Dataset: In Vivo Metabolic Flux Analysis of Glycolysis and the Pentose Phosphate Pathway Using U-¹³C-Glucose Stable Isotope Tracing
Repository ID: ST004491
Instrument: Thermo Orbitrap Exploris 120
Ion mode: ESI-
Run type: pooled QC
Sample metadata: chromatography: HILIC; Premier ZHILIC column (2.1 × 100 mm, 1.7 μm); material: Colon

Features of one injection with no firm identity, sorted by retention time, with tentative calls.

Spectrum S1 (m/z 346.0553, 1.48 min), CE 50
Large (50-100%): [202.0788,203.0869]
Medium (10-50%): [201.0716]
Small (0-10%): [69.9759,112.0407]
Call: Tentative composition C10H13N5O7P-. Some main peaks are unassigned, so the spectrum may be mixed.

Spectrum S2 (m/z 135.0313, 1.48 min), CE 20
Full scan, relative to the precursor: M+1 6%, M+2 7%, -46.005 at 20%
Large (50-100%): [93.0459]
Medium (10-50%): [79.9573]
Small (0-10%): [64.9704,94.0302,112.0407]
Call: The ion is C5H3N4O-. A better scan would help confirm this. Some main peaks are unassigned, so the spectrum may be mixed.

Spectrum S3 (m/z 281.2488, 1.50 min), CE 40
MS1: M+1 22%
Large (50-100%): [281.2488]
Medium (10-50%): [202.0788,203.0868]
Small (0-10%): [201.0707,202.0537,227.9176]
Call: The ion is C18H33O2-.

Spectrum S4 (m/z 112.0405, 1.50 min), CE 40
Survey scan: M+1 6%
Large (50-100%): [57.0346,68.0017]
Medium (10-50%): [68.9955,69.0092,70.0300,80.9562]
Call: Tentative composition C5H6NO2-. A better scan would help confirm this.

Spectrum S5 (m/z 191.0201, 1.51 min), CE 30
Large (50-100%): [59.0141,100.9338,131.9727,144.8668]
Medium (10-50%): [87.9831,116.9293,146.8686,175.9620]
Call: The ion is C6H7O7-. Some main peaks are unassigned, so the spectrum may be mixed. The spectrum may be mixed.

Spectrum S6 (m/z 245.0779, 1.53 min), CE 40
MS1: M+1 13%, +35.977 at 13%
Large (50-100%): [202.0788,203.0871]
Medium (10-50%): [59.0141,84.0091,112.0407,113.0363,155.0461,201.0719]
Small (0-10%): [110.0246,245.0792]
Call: Neutral losses: C5H8O4 to 113.0363. By mass alone: 155.0461 C6H7N2O3-, 112.0407 C5H6NO2-, 110.0246 C5H4NO2-, 84.0091 C3H2NO2-, 59.0141 C2H3O2-.

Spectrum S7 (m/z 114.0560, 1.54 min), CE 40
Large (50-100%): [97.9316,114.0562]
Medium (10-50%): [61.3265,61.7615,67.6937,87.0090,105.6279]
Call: Tentative composition C5H8NO2-. A better scan would help confirm this. Some main peaks are unassigned, so the spectrum may be mixed.

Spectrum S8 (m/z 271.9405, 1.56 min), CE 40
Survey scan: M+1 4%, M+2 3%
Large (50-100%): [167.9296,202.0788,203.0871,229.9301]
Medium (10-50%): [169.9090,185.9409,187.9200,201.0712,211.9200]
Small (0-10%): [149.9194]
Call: Neutral losses: C2H2O to 229.9301, C2H4O2 to 211.9200, C3H2O3 to 185.9409.
